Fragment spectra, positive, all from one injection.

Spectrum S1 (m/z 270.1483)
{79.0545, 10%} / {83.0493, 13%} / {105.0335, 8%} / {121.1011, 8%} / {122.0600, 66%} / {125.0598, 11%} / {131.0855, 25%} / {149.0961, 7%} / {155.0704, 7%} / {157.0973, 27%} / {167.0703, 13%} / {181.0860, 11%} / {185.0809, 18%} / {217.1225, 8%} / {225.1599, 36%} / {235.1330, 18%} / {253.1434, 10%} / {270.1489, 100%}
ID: By mass alone: 131.0855 C10H11+, 121.1011 C9H13+, 79.0545 C6H7+. No formula scored well. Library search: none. Retention 3.3 min.

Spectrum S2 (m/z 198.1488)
{83.0857, 12%} <C6H11+> / {84.0446, 70%} <C4H6NO+> / {88.0758, 13%} <C4H10NO+> / {91.0543, 3%} / {98.0237, 9%} <C4H4NO2+> / {100.1121, 3%} / {116.0707, 69%} <C5H10NO2+ (C6H10 lost)> / {170.1540, 8%} <C10H20NO+ (CO lost)> / {180.1018, 5%} / {198.1489, 100%} <C11H20NO2+ precursor>
ID: Ion C11H20NO2+, likely [M+H]+ of C11H19NO2; structure open. Confidence 0.89. Retention 3.2 min.

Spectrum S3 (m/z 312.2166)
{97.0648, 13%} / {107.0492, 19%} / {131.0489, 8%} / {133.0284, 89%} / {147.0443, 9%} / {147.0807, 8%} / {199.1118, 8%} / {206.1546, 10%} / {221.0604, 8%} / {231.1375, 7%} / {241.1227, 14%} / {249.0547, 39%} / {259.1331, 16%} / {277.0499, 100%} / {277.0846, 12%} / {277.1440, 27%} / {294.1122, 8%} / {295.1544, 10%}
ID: No formula scored well. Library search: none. Retention 3.3 min.

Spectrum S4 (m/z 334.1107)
{95.0855, 7%} <C7H11+> / {97.0648, 17%} <C6H9O+> / {99.0439, 10%} <C5H7O2+> / {101.0599, 10%} <C5H9O2+> / {105.0337, 8%} <C7H5O+> / {107.0492, 100%} <C7H7O+> / {109.0648, 11%} <C7H9O+> / {113.0597, 16%} <C6H9O2+> / {115.0754, 10%} <C6H11O2+> / {122.0271, 23%} <C3H8NO2S+> / {123.0805, 9%} / {139.0212, 51%} <C7H7OS+> / {166.9859, 24%} / {167.9893, 25%} / {178.0863, 36%} <C10H12NO2+> / {228.0692, 30%} <C10H14NO3S+> / {281.1194, 10%} / {299.1282, 17%}
ID: Ion formula probably C17H20NO4S+. Confidence 0.83. Retention 3.3 min.

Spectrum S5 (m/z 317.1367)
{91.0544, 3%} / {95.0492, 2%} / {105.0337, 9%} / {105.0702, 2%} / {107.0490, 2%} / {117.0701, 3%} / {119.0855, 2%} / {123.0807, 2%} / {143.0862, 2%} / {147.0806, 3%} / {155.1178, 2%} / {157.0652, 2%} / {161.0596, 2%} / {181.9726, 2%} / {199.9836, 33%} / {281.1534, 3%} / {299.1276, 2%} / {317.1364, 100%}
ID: Ion formula probably C16H22NaO5+. This ion alone may not settle the call. Retention 3.4 min.

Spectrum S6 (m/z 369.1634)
{137.0598, 24%} <C8H9O2+> / {151.0325, 23%} <C7H7N2S+> / {233.1109, 100%} <C13H17N2S+> / {369.1631, 28%} <C21H25N2O2S+ precursor>
ID: Ion formula probably C21H25N2O2S+. Confidence 0.52. Retention 3.4 min.

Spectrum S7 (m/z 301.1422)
{79.0544, 13%} <C6H7+> / {91.0542, 19%} <C7H7+> / {93.0699, 19%} <C7H9+> / {97.0651, 21%} <C6H9O+> / {105.0336, 69%} <C7H5O+> / {105.0696, 23%} <C8H9+> / {107.0492, 17%} <C7H7O+> / {111.0442, 25%} <C6H7O2+> / {117.0699, 17%} <C9H9+> / {123.0805, 14%} / {133.0646, 13%} <C9H9O+> / {135.0804, 31%} <C9H11O+> / {153.0909, 20%} <C9H13O2+> / {163.0753, 44%} <C10H11O2+> / {181.0856, 100%} <C10H13O3+> / {195.0626, 52%} / {256.1324, 21%} / {301.1417, 92%} <C18H21O4+ precursor>
ID: Ion formula probably C18H21O4+. Confidence 0.72. Retention 3.3 min.

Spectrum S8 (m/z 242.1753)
{81.0701, 20%} <C6H9+> / {91.0543, 20%} <C7H7+> / {93.0699, 25%} <C7H9+> / {97.0648, 49%} <C6H9O+> / {99.0441, 30%} <C5H7O2+> / {105.0700, 19%} <C8H9+> / {107.0856, 28%} <C8H11+> / {119.0493, 28%} <C8H7O+> / {121.1013, 35%} <C9H13+> / {123.0805, 25%} / {131.0856, 79%} <C10H11+> / {147.1168, 22%} <C11H15+ (C2H9NO3 lost)> / {149.0962, 36%} <C10H13O+ (C3H11NO2 lost)> / {165.1276, 37%} <C11H17O+ (C2H7NO2 lost)> / {167.1067, 96%} <C10H15O2+ (C3H9NO lost)> / {207.1381, 82%} <C13H19O2+ (H2O + NH3 lost)> / {224.0741, 100%} / {225.1486, 31%} <C13H21O3+ (NH3 lost)>
ID: Ion C13H24NO3+, likely [M+NH4]+ of C13H20O3; structure open. Confidence 0.87. Retention 3.3 min.

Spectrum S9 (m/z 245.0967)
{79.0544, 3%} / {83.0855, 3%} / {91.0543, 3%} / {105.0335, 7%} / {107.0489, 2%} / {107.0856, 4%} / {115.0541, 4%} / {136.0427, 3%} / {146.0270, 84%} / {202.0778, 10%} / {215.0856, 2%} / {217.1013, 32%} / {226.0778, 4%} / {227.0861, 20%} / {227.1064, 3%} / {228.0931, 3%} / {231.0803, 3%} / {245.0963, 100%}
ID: Reads as calcium adduct ion (CaC12H17N2O+). Confidence 0.51. Retention 3.3 min.

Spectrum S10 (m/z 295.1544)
{107.0492, 65%} <C7H7O+> / {121.0648, 13%} <C8H9O+> / {123.0803, 15%} / {133.0648, 23%} <C9H9O+> / {145.0649, 16%} <C10H9O+> / {145.1014, 10%} <C11H13+> / {147.0805, 33%} <C10H11O+> / {149.0597, 14%} <C9H9O2+> / {163.1120, 12%} <C11H15O+> / {173.0962, 76%} <C12H13O+> / {179.0677, 8%} / {191.1067, 100%} <C12H15O2+> / {195.1000, 9%} / {231.0807, 16%} / {237.1099, 22%} / {259.0753, 10%} / {277.0861, 10%} / {295.1516, 28%} <C16H23O5+ precursor>
ID: Ion C16H23O5+, likely [M+H]+ of C16H22O5; structure open. Confidence 0.74. Retention 3.4 min.

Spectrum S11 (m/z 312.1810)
{100.1122, 5%} / {107.0492, 23%} <C7H7O+> / {121.0648, 3%} / {131.0492, 3%} / {133.0285, 3%} / {133.0648, 9%} <C9H9O+> / {145.0649, 4%} / {145.1013, 3%} / {147.0441, 3%} / {147.0805, 11%} <C10H11O+> / {149.0598, 4%} <C9H9O2+> / {163.0755, 3%} / {163.1118, 5%} <C11H15O+> / {173.0963, 33%} / {191.1067, 100%} <C12H15O2+> / {206.1541, 7%} <C13H20NO+> / {259.0758, 3%} / {277.0861, 6%}
ID: Ion C16H26NO5+, likely [M+NH4]+ of C16H22O5; structure open. Confidence 0.87. Retention 3.5 min.

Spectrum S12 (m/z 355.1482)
{79.0543, 3%} / {81.0701, 3%} / {95.0492, 3%} / {105.0338, 4%} <C7H5O+> / {105.0705, 2%} / {107.0492, 25%} <C7H7O+> / {111.0439, 2%} / {117.0698, 2%} / {123.0805, 4%} / {133.0651, 3%} / {151.0323, 8%} <C7H7N2S+> / {174.1002, 3%} / {191.1066, 6%} <C12H15O2+> / {192.1097, 9%} / {214.0953, 3%} / {231.0953, 27%} <C13H15N2S+> / {249.1058, 100%} <C13H17N2OS+> / {355.1488, 47%} <C20H23N2O2S+ precursor>
ID: Ion C20H23N2O2S+, likely [M+H]+ of C20H22N2O2S; structure open. Confidence 0.86. Retention 3.4 min.

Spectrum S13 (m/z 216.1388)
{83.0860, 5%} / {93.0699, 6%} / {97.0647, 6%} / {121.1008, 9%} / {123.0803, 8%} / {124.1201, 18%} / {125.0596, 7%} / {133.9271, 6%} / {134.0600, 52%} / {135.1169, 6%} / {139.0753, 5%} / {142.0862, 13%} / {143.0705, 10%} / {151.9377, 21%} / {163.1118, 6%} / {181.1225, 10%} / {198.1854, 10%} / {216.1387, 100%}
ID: Ion C14H18NO+, likely [M+H]+ of C14H17NO; structure open. Retention 3.4 min.

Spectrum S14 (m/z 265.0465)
{102.0372, 14%} <C4H8NS+> / {148.0215, 4%} <C8H6NS+> / {149.0294, 11%} <C8H7NS+•> / {162.0372, 4%} <C9H8NS+> / {175.0449, 3%} / {189.0480, 4%} / {194.0092, 23%} <C9H8NS2+ (C3H5NO lost)> / {203.0640, 5%} <C11H11N2S+ (CH2OS lost)> / {204.0717, 92%} <C11H12N2S+•> / {219.9887, 17%} <C10H6NOS2+ (C2H7N lost)> / {222.0283, 3%} / {237.0516, 100%} <C11H13N2S2+ (CO lost)> / {265.0466, 8%} <C12H13N2OS2+ precursor>
ID: Ion formula probably C12H13N2OS2+. Likely class: Benzothiazoles. Confidence 0.59. Retention 3.2 min.
Structure candidates for C12H12N2OS2 [M+H]+, most likely first: CN(C)C=C(SC=O)c1nc2ccccc2s1 (in silico): 13%; something else: 87%

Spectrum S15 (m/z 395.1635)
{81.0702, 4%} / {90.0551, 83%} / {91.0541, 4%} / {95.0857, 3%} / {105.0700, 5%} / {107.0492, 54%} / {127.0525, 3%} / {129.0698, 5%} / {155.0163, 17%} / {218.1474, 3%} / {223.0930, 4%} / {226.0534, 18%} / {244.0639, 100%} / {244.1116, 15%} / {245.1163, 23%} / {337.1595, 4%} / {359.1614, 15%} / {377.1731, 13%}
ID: By mass alone: 90.0551 C3H8NO2+. Candidate ion formulas, none certain: C19H27N2O5S+ 0.24. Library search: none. Retention 3.3 min.

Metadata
Source: Marinobacter
Mass spectrometer: Q Exactive
Preparation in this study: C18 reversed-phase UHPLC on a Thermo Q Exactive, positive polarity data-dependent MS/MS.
Sample: treatment: iron 3 mM
Title: Bacterial inhibitory zone exp 20190118
Tags: bacteria
